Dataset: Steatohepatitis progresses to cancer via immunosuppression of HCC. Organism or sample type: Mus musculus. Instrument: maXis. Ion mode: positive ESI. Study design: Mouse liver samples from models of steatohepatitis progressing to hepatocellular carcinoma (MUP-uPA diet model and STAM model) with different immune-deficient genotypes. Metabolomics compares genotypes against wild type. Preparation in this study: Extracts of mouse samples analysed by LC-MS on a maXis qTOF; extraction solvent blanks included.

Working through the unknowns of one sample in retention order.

spec = Spectrum(id="F1", pepmass=328.2209, rtSec=126, ms2=[(86.0976, 0.048, "C5H12N+"), (114.0910, 0.055, "C6H12NO+"), (116.0703, 0.244, "C5H10NO2+"), (120.0803, 0.061, "C8H10N+"), (136.0735, 0.045, "C8H10NO+"), (183.1478, 0.046, "C10H19N2O+"), (185.1633, 0.127, "C10H21N2O+"), (186.1644, 0.026), (196.1325, 0.091, "C11H18NO2+"), (211.1440, 0.079, "C11H19N2O2+"), (213.1575, 0.418, "C11H21N2O2+"), (214.1589, 0.038), (215.1381, 0.132, "C10H19N2O3+"), (229.1525, 0.063, "C11H21N2O3+ loss of C5H9NO"), (280.1630, 0.067, "C14H22N3O3+ loss of C2H8O"), (326.1694, 0.123), (326.2056, 0.148), (328.2201, 1.000, "C16H30N3O4+ precursor")])
Result: [M+H]+ of C16H29N3O4; a weak lead is Ile-Val-Pro, CCC(C)C(N)C(=O)NC(C(=O)N1CCCC1C(=O)O)C(C)C or something close to it. Confidence 0.51.
Ranked candidates for C16H29N3O4 [M+H]+: Leu-Val-Pro, CC(C)CC(N)C(=O)NC(C(=O)N1CCCC1C(=O)O)C(C)C (0.06); Ile-Val-Pro, CCC(C)C(N)C(=O)NC(C(=O)N1CCCC1C(=O)O)C(C)C (0.06); something else (0.88)

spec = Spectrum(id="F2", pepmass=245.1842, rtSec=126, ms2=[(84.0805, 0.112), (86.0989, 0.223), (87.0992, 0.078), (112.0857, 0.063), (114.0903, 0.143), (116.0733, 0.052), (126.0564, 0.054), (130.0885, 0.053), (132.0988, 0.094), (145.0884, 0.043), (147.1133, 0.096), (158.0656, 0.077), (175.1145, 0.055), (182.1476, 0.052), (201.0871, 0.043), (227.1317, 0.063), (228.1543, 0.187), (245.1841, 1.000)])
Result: Ion formula C12H25N2O3+; adduct and structure open. A better scan would help confirm this.

spec = Spectrum(id="F3", pepmass=295.1642, rtSec=126, ms2=[(86.0979, 0.720, "C5H12N+"), (87.0555, 0.258, "C3H7N2O+"), (129.1012, 0.711, "C6H13N2O+"), (130.0878, 0.222), (136.0739, 1.000, "C8H10NO+"), (143.1187, 0.222, "C7H15N2O+"), (147.1133, 0.347, "C6H15N2O2+"), (148.1146, 0.218), (154.1212, 0.209, "C9H16NO+"), (185.1638, 0.267), (186.1217, 0.218), (197.1291, 0.276, "C10H17N2O2+ loss of C5H6O2"), (209.1039, 0.213), (248.1369, 0.258), (277.1505, 0.218, "C15H21N2O3+ loss of H2O"), (279.1610, 0.222), (293.1944, 0.422), (295.1649, 0.307, "C15H23N2O4+ precursor")])
Result: Likely formula C15H22N2O4 ([M+H]+, ion C15H23N2O4+). Likely class: Carboxylic acids and derivatives. A better scan would help confirm this. Confidence 0.90.
Ranked candidates for C15H22N2O4 [M+H]+: H-Tyr-Leu-OH, CC(C)CC(NC(=O)C(N)Cc1ccc(O)cc1)C(=O)O (0.04); H-Tyr-Ile-OH, CCC(C)C(NC(=O)C(N)Cc1ccc(O)cc1)C(=O)O (0.04); H-Leu-Tyr-OH, CC(C)CC(N)C(=O)NC(Cc1ccc(O)cc1)C(=O)O (0.04); something else (0.88)

spec = Spectrum(id="F4", pepmass=345.2115, rtSec=127, ms2=[(84.0805, 0.448, "C5H10N+"), (86.0972, 0.486, "C5H12N+"), (116.0689, 0.233), (118.0870, 0.230, "C5H12NO2+"), (120.0810, 0.302, "C8H10N+"), (127.0858, 0.230, "C6H11N2O+"), (129.1035, 0.216, "C6H13N2O+"), (141.0984, 0.351), (186.1235, 0.770, "C8H16N3O2+"), (187.1067, 0.221, "C8H15N2O3+"), (201.1225, 0.411, "C9H17N2O3+"), (203.0808, 0.299), (214.1172, 1.000, "C9H16N3O3+"), (215.1373, 0.486, "C10H19N2O3+"), (228.1331, 0.331, "C10H18N3O3+"), (343.2024, 0.339), (343.7033, 0.293), (345.2138, 0.575, "C15H29N4O5+ precursor")])
Result: Best ion formula, uncertain: C15H29N4O5+. Confidence 0.59.

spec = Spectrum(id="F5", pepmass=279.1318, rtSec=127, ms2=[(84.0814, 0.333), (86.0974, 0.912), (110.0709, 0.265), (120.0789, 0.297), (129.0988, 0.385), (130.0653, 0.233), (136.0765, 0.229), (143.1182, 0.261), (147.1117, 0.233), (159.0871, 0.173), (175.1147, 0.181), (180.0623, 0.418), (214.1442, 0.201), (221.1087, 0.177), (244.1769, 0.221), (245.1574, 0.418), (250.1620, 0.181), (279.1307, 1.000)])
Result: Best ion formula, uncertain: C14H19N2O4+. A better scan would help confirm this.

spec = Spectrum(id="F6", pepmass=273.1890, rtSec=128, ms2=[(86.0975, 0.205, "C5H12N+"), (116.0702, 0.051, "C5H10NO2+"), (119.0476, 0.037, "C8H7O+"), (120.0787, 0.045, "C8H10N+"), (129.1022, 0.086, "C6H13N2O+"), (136.0743, 0.051, "C8H10NO+"), (143.1190, 0.042, "C7H15N2O+"), (151.0743, 0.050, "C9H11O2+"), (160.1048, 0.168), (168.1390, 0.067, "C10H18NO+"), (179.0695, 0.048), (214.1425, 0.178, "C11H20NO3+ loss of CH5N3"), (215.1468, 0.039), (240.1288, 0.046), (249.1255, 0.149), (251.1284, 0.038), (257.0821, 0.089), (273.1891, 1.000, "C12H25N4O3+ precursor")])
Result: Likely formula C12H24N4O3 ([M+H]+, ion C12H25N4O3+). Likely class: Carboxylic acids and derivatives. A better scan would help confirm this. Confidence 0.84.
Ranked candidates for C12H24N4O3 [M+H]+: CCC(C)C(NC(=O)CCCCNC(=N)N)C(=O)O (in silico) (0.10); CC(C)CC(NC(=O)CCCCNC(=N)N)C(=O)O (in silico) (0.06); something else (0.84)

spec = Spectrum(id="F7", pepmass=288.1892, rtSec=128, ms2=[(86.0979, 0.519), (116.0708, 0.458, "C5H10NO2+"), (118.0880, 0.166), (120.0772, 0.256, "C3H10N3O2+"), (129.1001, 1.000, "C6H13N2O+"), (130.0679, 0.237), (132.1008, 0.458, "C6H14NO2+"), (143.1178, 0.578, "C7H15N2O+"), (146.0871, 0.221), (157.0963, 0.880, "C7H13N2O2+"), (171.1126, 0.276, "C8H15N2O2+"), (175.1163, 0.276), (186.0870, 0.162, "C7H12N3O3+"), (187.0900, 0.159), (232.1400, 0.162), (243.1747, 0.230), (269.1923, 0.282), (271.1093, 0.208)])
Result: Likely formula C13H25N3O4 ([M+H]+, ion C13H26N3O4+). A better scan would help confirm this. Confidence 0.74.
Ranked candidates for C13H25N3O4 [M+H]+: Ile-Gly-Val, CCC(C)C(N)C(=O)NCC(=O)NC(C(=O)O)C(C)C (0.10); Gly-Ile-Val, CCC(C)C(NC(=O)CN)C(=O)NC(C(=O)O)C(C)C (0.06); Gly-Leu-Val, CC(C)CC(NC(=O)CN)C(=O)NC(C(=O)O)C(C)C (0.04); Leu-Gly-Val, CC(C)CC(N)C(=O)NCC(=O)NC(C(=O)O)C(C)C (0.04); something else (0.76)

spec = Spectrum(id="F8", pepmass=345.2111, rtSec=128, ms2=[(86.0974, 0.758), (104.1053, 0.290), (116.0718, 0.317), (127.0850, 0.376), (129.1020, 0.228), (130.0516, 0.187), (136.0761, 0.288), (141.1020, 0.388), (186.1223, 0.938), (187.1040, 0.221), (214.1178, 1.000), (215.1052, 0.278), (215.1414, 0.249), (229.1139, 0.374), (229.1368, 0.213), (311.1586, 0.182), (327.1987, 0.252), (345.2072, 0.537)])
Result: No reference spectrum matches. Tentative formulas, best first: C15H29N4O5+ (75% of fragment height). Neutral losses: H2O to 327.1987. Fragments with one fitting formula: 116.0718 C5H10NO2+, 104.1053 C5H14NO+, 86.0974 C5H12N+. Possible markers: 104.1053 (choline), 86.0974 (leucine or isoleucine immonium).

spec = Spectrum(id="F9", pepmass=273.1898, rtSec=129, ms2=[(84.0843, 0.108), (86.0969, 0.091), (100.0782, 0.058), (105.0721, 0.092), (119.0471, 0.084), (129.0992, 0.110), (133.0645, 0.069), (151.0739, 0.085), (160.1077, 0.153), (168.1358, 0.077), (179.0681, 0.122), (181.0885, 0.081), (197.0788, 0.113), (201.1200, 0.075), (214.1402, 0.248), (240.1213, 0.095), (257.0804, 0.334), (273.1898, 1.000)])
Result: Ion formula C12H25N4O3+; adduct and structure open. A better scan would help confirm this.

spec = Spectrum(id="F10", pepmass=429.2693, rtSec=129, ms2=[(86.0963, 0.167, "C5H12N+"), (116.0708, 0.174, "C5H10NO2+"), (150.0767, 0.084, "C5H12NO4+"), (167.1550, 0.073, "C10H19N2+"), (173.0801, 0.045), (187.1356, 0.059), (195.1501, 0.148, "C11H19N2O+"), (213.1576, 0.158, "C11H21N2O2+"), (215.1375, 0.113, "C10H19N2O3+"), (217.1169, 0.273, "C9H17N2O4+"), (286.2096, 0.055, "C14H28N3O3+"), (295.1079, 0.046), (314.1707, 0.103), (314.2076, 0.105, "C15H28N3O4+"), (327.1951, 0.046), (409.2252, 0.060), (427.2405, 0.144), (429.2688, 1.000, "C20H37N4O6+ precursor")])
Result: Best ion formula, uncertain: C20H37N4O6+. A better scan would help confirm this. Confidence 0.76.

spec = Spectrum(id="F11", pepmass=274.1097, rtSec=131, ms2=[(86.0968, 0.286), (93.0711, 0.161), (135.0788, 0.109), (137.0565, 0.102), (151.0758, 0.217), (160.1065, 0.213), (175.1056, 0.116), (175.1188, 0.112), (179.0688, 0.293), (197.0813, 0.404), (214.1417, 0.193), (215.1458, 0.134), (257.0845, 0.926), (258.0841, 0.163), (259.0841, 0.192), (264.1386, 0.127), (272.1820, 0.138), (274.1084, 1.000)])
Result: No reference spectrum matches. Tentative formulas, best first: C12H20NO4S+ (70% of fragment height). Neutral losses: NH3 to 257.0845. Fragments with one fitting formula: 93.0711 C7H9+, 86.0968 C5H12N+. Possible markers: 86.0968 (leucine or isoleucine immonium).

spec = Spectrum(id="F12", pepmass=429.2680, rtSec=131, ms2=[(86.0980, 0.116), (116.0691, 0.112, "C5H10NO2+"), (150.0774, 0.094), (171.1155, 0.047, "C13H15+"), (183.1504, 0.057, "C10H19N2O+"), (195.1474, 0.072, "C11H19N2O+"), (201.1220, 0.052, "C9H17N2O3+"), (213.1578, 0.129, "C11H21N2O2+"), (215.1355, 0.074, "C10H19N2O3+"), (217.1165, 0.219, "C9H17N2O4+"), (229.1516, 0.049, "C11H21N2O3+"), (300.1582, 0.056, "C18H22NO3+"), (314.1663, 0.130, "C14H24N3O5+"), (314.2054, 0.093, "C15H28N3O4+"), (315.2050, 0.052, "C19H27N2O2+"), (427.2162, 0.103), (427.2534, 0.203), (429.2674, 1.000, "C20H37N4O6+ precursor")])
Result: Likely formula C20H36N4O6 ([M+H]+, ion C20H37N4O6+). A better scan would help confirm this. Confidence 0.88.

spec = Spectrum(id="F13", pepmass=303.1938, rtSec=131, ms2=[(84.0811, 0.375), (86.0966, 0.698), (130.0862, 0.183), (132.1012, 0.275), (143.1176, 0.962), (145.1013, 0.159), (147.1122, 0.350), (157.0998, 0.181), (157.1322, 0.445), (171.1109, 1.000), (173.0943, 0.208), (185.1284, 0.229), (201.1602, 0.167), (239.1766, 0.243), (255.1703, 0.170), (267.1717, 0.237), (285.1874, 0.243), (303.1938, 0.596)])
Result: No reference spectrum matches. No confident formula. Neutral losses: 2 H2O to 267.1717, CH2O2 + H2O to 239.1766. Fragments with one fitting formula: 86.0966 C5H12N+, 84.0811 C5H10N+. Possible markers: 86.0966 (leucine or isoleucine immonium), 84.0811 (lysine or pipecolate immonium).

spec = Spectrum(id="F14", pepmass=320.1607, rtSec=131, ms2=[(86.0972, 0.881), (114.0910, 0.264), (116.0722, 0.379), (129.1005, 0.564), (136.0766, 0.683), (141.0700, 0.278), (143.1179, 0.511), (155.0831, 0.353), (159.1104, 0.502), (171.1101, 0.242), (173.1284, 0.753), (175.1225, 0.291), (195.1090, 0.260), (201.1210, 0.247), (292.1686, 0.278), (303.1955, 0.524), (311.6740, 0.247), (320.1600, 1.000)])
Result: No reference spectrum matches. No confident formula. Fragments with one fitting formula: 86.0972 C5H12N+. Possible markers: 86.0972 (leucine or isoleucine immonium).

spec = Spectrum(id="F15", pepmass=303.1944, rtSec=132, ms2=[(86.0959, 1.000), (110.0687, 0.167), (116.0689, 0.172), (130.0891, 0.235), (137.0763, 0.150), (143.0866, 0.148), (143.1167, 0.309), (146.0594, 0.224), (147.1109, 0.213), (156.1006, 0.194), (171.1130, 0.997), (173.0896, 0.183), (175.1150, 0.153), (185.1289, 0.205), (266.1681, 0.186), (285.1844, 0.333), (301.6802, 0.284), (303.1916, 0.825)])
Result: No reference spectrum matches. No confident formula. Neutral losses: H2O to 285.1844. Fragments with one fitting formula: 86.0959 C5H12N+. Possible markers: 86.0959 (leucine or isoleucine immonium).

spec = Spectrum(id="F16", pepmass=360.2097, rtSec=134, ms2=[(86.0976, 0.898, "C5H12N+"), (88.0374, 0.144, "C3H6NO2+"), (116.0695, 0.778, "C5H10NO2+"), (129.1018, 0.182, "C6H13N2O+"), (132.0997, 0.151, "C6H14NO2+"), (140.1082, 0.159, "C8H14NO+"), (171.1124, 0.138, "C8H15N2O2+"), (175.1183, 0.151), (201.1239, 0.322, "C9H17N2O3+"), (215.1420, 0.204, "C15H19O+"), (229.1184, 0.761, "C10H17N2O4+"), (229.1540, 0.161, "C11H21N2O3+"), (231.1678, 0.368, "C11H23N2O3+"), (243.1309, 1.000, "C11H19N2O4+"), (247.1130, 0.128), (261.1469, 0.208), (358.1974, 0.346), (360.2100, 0.786, "C16H30N3O6+ precursor")])
Result: Likely formula C16H29N3O6 ([M+H]+, ion C16H30N3O6+). Confidence 0.86.

spec = Spectrum(id="F17", pepmass=383.2251, rtSec=135, ms2=[(86.0977, 0.550, "C5H12N+"), (116.0706, 0.682, "C5H10NO2+"), (127.0836, 0.365), (136.0747, 0.349, "C8H10NO+"), (155.0780, 1.000), (183.1105, 0.341, "C9H15N2O2+"), (185.1282, 0.289, "C9H17N2O2+"), (213.1209, 0.426, "C10H17N2O3+"), (240.1667, 0.450, "C12H22N3O2+"), (241.1850, 0.438), (268.1683, 0.273), (269.1887, 0.333), (285.0902, 0.261), (287.1942, 0.542, "C14H27N2O4+ loss of C4H4N2O"), (298.1481, 0.321), (330.2029, 0.261, "C15H28N3O5+ loss of C3H3N"), (336.1967, 0.289), (383.2285, 0.887, "C18H31N4O5+ precursor")])
Result: Best ion formula, uncertain: C18H31N4O5+. A better scan would help confirm this. Confidence 0.76.

spec = Spectrum(id="F18", pepmass=328.2218, rtSec=136, ms2=[(86.0969, 0.239, "C5H12N+"), (116.0699, 0.169, "C5H10NO2+"), (120.0832, 0.043), (136.0756, 0.081, "C8H10NO+"), (169.1337, 0.074, "C9H17N2O+"), (183.1476, 0.062, "C10H19N2O+"), (198.1116, 0.037, "C10H16NO3+"), (211.1407, 0.101, "C11H19N2O2+"), (213.1223, 0.040, "C10H17N2O3+"), (213.1579, 0.480, "C11H21N2O2+"), (215.1376, 0.759, "C10H19N2O3+"), (216.1387, 0.116), (229.1529, 0.347, "C11H21N2O3+ loss of C5H9NO"), (230.1552, 0.046), (265.1553, 0.056, "C14H21N2O3+ loss of C2H9NO"), (311.1964, 0.046, "C16H27N2O4+ loss of NH3"), (326.1823, 0.051), (328.2206, 1.000, "C16H30N3O4+ precursor")])
Result: [M+H]+ of C16H29N3O4; a weak lead is Ile-Pro-Val, CCC(C)C(N)C(=O)N1CCCC1C(=O)NC(C(=O)O)C(C)C or something close to it. Confidence 0.51.
Ranked candidates for C16H29N3O4 [M+H]+: Ile-Pro-Val, CCC(C)C(N)C(=O)N1CCCC1C(=O)NC(C(=O)O)C(C)C (0.14); Leu-Pro-Val, CC(C)CC(N)C(=O)N1CCCC1C(=O)NC(C(=O)O)C(C)C (0.06); Leu-Val-Pro, CC(C)CC(N)C(=O)NC(C(=O)N1CCCC1C(=O)O)C(C)C (0.03); something else (0.77)

spec = Spectrum(id="F19", pepmass=377.1443, rtSec=136, ms2=[(86.0960, 0.066, "C5H12N+"), (116.0686, 0.020), (120.0774, 0.026), (129.1015, 0.021, "C6H13N2O+"), (155.0818, 0.018), (159.0921, 0.015), (172.0845, 0.096, "C10H10N3+"), (187.1036, 0.016), (198.0629, 0.040), (200.0794, 0.028, "C11H10N3O+"), (216.0752, 0.033, "C11H10N3O2+"), (243.0865, 0.495), (244.0865, 0.040, "C16H10N3+"), (252.1086, 0.020), (297.0949, 0.014), (359.1313, 0.020, "C17H19N4O5+ loss of H2O"), (375.1150, 0.015), (377.1445, 1.000, "C17H21N4O6+ precursor")])
Result: Likely Riboflavin, Cc1cc2nc3c(=O)[nH]c(=O)nc-3n(CC(O)C(O)C(O)CO)c2cc1C (C17H20N4O6, [M+H]+). Confidence 0.90.
Ranked candidates for C17H20N4O6 [M+H]+: Riboflavin, Cc1cc2nc3c(=O)[nH]c(=O)nc-3n(CC(O)C(O)C(O)CO)c2cc1C (0.90); something else (0.10)

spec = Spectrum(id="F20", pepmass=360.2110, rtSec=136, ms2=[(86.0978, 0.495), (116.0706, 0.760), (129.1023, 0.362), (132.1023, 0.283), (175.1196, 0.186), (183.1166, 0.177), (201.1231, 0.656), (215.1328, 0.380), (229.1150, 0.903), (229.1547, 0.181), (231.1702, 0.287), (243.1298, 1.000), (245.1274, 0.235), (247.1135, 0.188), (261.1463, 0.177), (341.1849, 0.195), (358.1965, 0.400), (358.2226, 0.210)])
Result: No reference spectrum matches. No confident formula. Neutral losses: C5H7NO3 to 231.1702. Fragments with one fitting formula: 116.0706 C5H10NO2+, 86.0978 C5H12N+. Possible markers: 86.0978 (leucine or isoleucine immonium).

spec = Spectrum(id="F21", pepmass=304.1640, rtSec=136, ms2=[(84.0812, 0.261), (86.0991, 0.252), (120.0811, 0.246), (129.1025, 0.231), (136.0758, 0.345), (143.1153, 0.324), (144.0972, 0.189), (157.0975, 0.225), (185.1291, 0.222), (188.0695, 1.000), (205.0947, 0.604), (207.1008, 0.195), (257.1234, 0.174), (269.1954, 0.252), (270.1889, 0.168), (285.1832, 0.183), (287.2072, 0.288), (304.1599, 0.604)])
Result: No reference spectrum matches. Tentative formulas, best first: C16H22N3O3+ (55% of fragment height). Fragments with one fitting formula: 84.0812 C5H10N+. Possible markers: 84.0812 (lysine or pipecolate immonium).

spec = Spectrum(id="F22", pepmass=328.2213, rtSec=137, ms2=[(86.0974, 0.182, "C5H12N+"), (116.0699, 0.143, "C5H10NO2+"), (136.0746, 0.035, "C8H10NO+"), (169.1329, 0.054, "C9H17N2O+"), (183.1465, 0.079, "C10H19N2O+"), (185.1621, 0.034, "C10H21N2O+"), (196.1336, 0.027, "C11H18NO2+"), (197.1265, 0.039, "C10H17N2O2+"), (208.0270, 0.028), (211.1421, 0.104, "C11H19N2O2+"), (213.1583, 0.243, "C11H21N2O2+"), (215.1382, 0.375, "C10H19N2O3+"), (216.1411, 0.037), (229.1527, 0.206, "C11H21N2O3+ loss of C5H9NO"), (265.1565, 0.056, "C14H21N2O3+ loss of C2H9NO"), (326.1698, 0.030), (326.2054, 0.044), (328.2212, 1.000, "C16H30N3O4+ precursor")])
Result: [M+H]+ of C16H29N3O4; a weak lead is Ile-Pro-Val, CCC(C)C(N)C(=O)N1CCCC1C(=O)NC(C(=O)O)C(C)C or something close to it. Confidence 0.51.
Ranked candidates for C16H29N3O4 [M+H]+: Ile-Pro-Val, CCC(C)C(N)C(=O)N1CCCC1C(=O)NC(C(=O)O)C(C)C (0.14); Leu-Pro-Val, CC(C)CC(N)C(=O)N1CCCC1C(=O)NC(C(=O)O)C(C)C (0.06); Leu-Val-Pro, CC(C)CC(N)C(=O)NC(C(=O)N1CCCC1C(=O)O)C(C)C (0.03); something else (0.77)

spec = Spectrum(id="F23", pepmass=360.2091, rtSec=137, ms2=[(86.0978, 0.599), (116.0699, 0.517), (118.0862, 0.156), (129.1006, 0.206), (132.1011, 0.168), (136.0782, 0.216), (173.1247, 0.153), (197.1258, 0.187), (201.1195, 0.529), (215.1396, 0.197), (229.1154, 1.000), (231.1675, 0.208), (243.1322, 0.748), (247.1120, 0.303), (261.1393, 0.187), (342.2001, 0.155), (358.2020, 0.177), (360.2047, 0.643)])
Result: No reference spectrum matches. No confident formula. Neutral losses: H2O to 342.2001, C5H7NO3 to 231.1675. Fragments with one fitting formula: 118.0862 C5H12NO2+, 116.0699 C5H10NO2+, 86.0978 C5H12N+. Possible markers: 86.0978 (leucine or isoleucine immonium).

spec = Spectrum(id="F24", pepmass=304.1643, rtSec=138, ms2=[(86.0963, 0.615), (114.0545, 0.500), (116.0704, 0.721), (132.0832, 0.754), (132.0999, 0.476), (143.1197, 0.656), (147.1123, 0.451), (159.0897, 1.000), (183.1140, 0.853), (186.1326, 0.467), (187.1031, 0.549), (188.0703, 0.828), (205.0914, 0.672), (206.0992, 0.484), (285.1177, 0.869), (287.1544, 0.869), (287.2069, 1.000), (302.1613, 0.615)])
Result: [M+H]+ of C16H21N3O3; a weak lead is Val-trp, CC(C)C(N)C(=O)NC(Cc1c[nH]c2ccccc12)C(=O)O or something close to it. Much of the strong signal is not assigned to this ion.

spec = Spectrum(id="F25", pepmass=377.1440, rtSec=139, ms2=[(116.0708, 0.041, "C5H10NO2+"), (120.0802, 0.039, "C8H10N+"), (129.1010, 0.038, "C6H13N2O+"), (136.0755, 0.037, "C8H10NO+"), (147.1115, 0.055, "C6H15N2O2+"), (166.0882, 0.048), (171.0740, 0.043, "C7H11N2O3+"), (172.0870, 0.101, "C10H10N3+"), (198.0627, 0.052), (215.1383, 0.037), (216.0775, 0.086), (227.1774, 0.040), (243.0850, 0.456), (263.1400, 0.044, "C14H19N2O3+"), (323.1720, 0.038), (359.1312, 0.050, "C17H19N4O5+ loss of H2O"), (375.2049, 0.064), (377.1443, 1.000, "C17H21N4O6+ precursor")])
Result: Tentatively Riboflavin, Cc1cc2nc3c(=O)[nH]c(=O)nc-3n(CC(O)C(O)C(O)CO)c2cc1C (C17H20N4O6, [M+H]+). Confidence 0.54.
Ranked candidates for C17H20N4O6 [M+H]+: Riboflavin, Cc1cc2nc3c(=O)[nH]c(=O)nc-3n(CC(O)C(O)C(O)CO)c2cc1C (0.54); Cc1cc2nc(-c3nnco3)c(=O)n(CC(O)C(O)C(O)CO)c2cc1C (0.11); Cc1cc2nc3[nH]c(=O)n(CC(O)C(O)C(O)CO)c(=O)c3nc2cc1C (0.07); Cc1cccc2c1nc1c(=O)n(C)c(=O)nc-1n2CC(O)C(O)C(O)CO (0.05); something else (0.23)
